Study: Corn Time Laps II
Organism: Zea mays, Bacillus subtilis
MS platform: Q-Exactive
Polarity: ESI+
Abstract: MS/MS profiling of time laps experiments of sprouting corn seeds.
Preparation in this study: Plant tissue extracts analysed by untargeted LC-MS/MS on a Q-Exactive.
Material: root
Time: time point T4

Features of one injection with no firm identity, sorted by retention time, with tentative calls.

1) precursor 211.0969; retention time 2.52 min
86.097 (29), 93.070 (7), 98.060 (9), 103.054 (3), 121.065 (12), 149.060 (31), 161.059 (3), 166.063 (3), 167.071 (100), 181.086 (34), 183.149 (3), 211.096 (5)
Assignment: Precursor loses CH2O to 181.086. Fragments with one fitting formula: 121.065 C8H9O+, 93.070 C7H9+. No formula scored well. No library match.

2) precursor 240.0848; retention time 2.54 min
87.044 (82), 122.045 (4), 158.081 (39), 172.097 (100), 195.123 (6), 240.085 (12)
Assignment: Fragments with one fitting formula: 172.097 C8H14NO3+, 158.081 C7H12NO3+, 87.044 C4H7O2+. No formula scored well. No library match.

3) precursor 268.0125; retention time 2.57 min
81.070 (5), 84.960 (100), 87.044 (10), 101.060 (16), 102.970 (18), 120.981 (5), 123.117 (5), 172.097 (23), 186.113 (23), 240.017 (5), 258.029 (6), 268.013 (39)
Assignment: Fragments with one fitting formula: 101.060 C5H9O2+, 87.044 C4H7O2+. No formula scored well. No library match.

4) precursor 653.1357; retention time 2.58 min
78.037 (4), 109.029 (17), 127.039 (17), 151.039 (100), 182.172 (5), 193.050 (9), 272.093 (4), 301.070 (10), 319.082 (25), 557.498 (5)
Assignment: Ion formula probably C28H29O18+.
Peak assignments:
m/z 319.082 C16H15O7+
m/z 301.070 C16H13O6+
m/z 193.050 C10H9O4+
m/z 151.039 C8H7O3+
m/z 127.039 C6H7O3+
m/z 109.029 C6H5O2+

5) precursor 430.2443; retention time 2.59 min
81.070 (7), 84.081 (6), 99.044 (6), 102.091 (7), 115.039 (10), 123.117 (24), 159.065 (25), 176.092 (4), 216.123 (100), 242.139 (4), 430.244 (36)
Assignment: Likely COC(=O)CCC(=O)OCCN1C(C)(C)CC(OC(=O)CCC(=O)OC)CC1(C)C (C21H35NO8, [M+H]+). Likely class: Carboxylic acids and derivatives.
Chance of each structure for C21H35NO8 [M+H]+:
COC(=O)CCC(=O)OCCN1C(C)(C)CC(OC(=O)CCC(=O)OC)CC1(C)C: 0.78
not listed: 0.22
Peak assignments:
m/z 430.244 precursor
m/z 216.123 C10H18NO4+
m/z 159.065 C7H11O4+ from *CCOC(=O)CCC(=O)OC
m/z 123.117 C9H15+
m/z 115.039 C5H7O3+ from *C(=O)CCC(=O)OC
m/z 102.091 C5H12NO+
m/z 99.044 C5H7O2+
m/z 84.081 C5H10N+ tetrahydropyridinium (piperidine type)
m/z 81.070 C6H9+

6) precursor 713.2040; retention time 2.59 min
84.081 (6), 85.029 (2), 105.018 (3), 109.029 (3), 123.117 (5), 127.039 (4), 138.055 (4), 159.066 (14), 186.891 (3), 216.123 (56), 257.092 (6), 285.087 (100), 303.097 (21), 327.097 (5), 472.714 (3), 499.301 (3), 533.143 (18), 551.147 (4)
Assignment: Tentative formulas, best first: C30H37N2O18+ (91% of fragment height). Assuming C30H37N2O18+: fragment formulas: 533.143 C29H25O10+, 327.097 C17H15N2O5+, 303.097 C15H15N2O5+, 285.087 C15H13N2O4+, 257.092 C14H13N2O3+, 216.123 C10H18NO4+, 159.066 C7H11O4+, 138.055 C7H8NO2+, 127.039 C6H7O3+, 123.117 C9H15+, 84.081 C5H10N+. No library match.

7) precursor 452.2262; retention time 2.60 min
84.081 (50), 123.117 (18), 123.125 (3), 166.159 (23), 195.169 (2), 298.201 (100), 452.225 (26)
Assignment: Tentatively COC(=O)CCC(=O)OCCN1C(C)(C)CC(OC(=O)CCC(=O)OC)CC1(C)C (C21H35NO8, [M+Na]+).
Chance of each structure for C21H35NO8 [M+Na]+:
COC(=O)CCC(=O)OCCN1C(C)(C)CC(OC(=O)CCC(=O)OC)CC1(C)C: 0.52
not listed: 0.48
Peak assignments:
m/z 452.225 precursor
m/z 298.201 C16H28NO4+
m/z 166.159 C11H20N+
m/z 123.117 C9H15+
m/z 84.081 C5H10N+

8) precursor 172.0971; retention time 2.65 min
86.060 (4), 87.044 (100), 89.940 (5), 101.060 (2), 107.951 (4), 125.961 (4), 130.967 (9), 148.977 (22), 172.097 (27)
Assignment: Ion formula probably C8H14NO3+. May be an in-source fragment.
Peak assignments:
m/z 172.097 precursor
m/z 87.044 C4H7O2+ (C4H7NO lost)
m/z 86.060 C4H8NO+ (C4H6O2 lost)

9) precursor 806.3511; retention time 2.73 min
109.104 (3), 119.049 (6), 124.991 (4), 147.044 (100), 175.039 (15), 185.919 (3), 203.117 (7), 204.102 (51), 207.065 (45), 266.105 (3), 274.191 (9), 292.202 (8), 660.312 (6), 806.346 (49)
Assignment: C42H52N3O13+; most likely C42H51N3O13 as [M+H]+. No structure assigned.
Peak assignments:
m/z 806.346 precursor
m/z 660.312 C33H46N3O11+
m/z 292.202 C16H26N3O2+
m/z 274.191 C16H24N3O+
m/z 207.065 C11H11O4+
m/z 204.102 C12H14NO2+
m/z 175.039 C10H7O3+
m/z 147.044 C9H7O2+
m/z 119.049 C8H7O+

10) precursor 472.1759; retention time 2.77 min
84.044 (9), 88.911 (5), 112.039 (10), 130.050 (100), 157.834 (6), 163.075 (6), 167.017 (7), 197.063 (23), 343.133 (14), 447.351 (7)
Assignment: Ion formula probably C20H30N3O8S+.
Peak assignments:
m/z 343.133 C15H23N2O5S+
m/z 197.063 C10H13O2S+
m/z 163.075 C10H11O2+
m/z 130.050 C5H8NO3+
m/z 112.039 C5H6NO2+
m/z 84.044 C4H6NO+

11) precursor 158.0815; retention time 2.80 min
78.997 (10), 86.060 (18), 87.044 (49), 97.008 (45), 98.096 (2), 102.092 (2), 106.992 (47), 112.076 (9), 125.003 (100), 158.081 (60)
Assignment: Ion formula probably C7H12NO3+. Much of the strong signal is not assigned to this ion.

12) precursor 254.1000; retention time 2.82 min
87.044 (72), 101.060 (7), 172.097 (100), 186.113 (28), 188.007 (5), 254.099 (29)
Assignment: Tentatively 2-[acetyl(2-acetyloxyethyl)amino]ethyl acetate, CC(=O)OCCN(CCOC(C)=O)C(C)=O (C10H17NO5, [M+Na]+). Likely class: Carboxylic acids and derivatives.
Chance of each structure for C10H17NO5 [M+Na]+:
2-[acetyl(2-acetyloxyethyl)amino]ethyl acetate, CC(=O)OCCN(CCOC(C)=O)C(C)=O: 0.65
not listed: 0.35
Peak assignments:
m/z 254.099 precursor
m/z 186.113 C9H16NO3+ (CHNaO2 lost)
m/z 172.097 C8H14NO3+ (C2H3NaO2 lost)
m/z 101.060 C5H9O2+
m/z 87.044 C4H7O2+

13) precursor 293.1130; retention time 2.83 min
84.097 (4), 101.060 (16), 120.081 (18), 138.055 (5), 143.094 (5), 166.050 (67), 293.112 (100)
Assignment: Tentative formulas, best first: C14H17N2O5+ (92% of fragment height). The first would be C14H16N2O5 as [M+H]+. Assuming C14H17N2O5+: assigned ions: 166.050 C8H8NO3+, 138.055 C7H8NO2+, 120.081 C8H10N+, 101.060 C5H9O2+. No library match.

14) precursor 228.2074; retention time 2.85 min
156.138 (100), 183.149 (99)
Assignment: Ion formula probably C12H26N3O+.
Peak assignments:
m/z 183.149 C10H19N2O+ (C2H7N lost)
m/z 156.138 C9H18NO+ (C3H8N2 lost)

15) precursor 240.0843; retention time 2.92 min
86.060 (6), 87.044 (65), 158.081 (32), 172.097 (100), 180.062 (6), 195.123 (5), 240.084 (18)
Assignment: Ion formula probably C9H15NNaO5+. Another ion of the same compound would help confirm this.
Peak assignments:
m/z 240.084 precursor
m/z 172.097 C8H14NO3+ (CHNaO2 lost)
m/z 158.081 C7H12NO3+ (C2H3NaO2 lost)
m/z 87.044 C4H7O2+
m/z 86.060 C4H8NO+
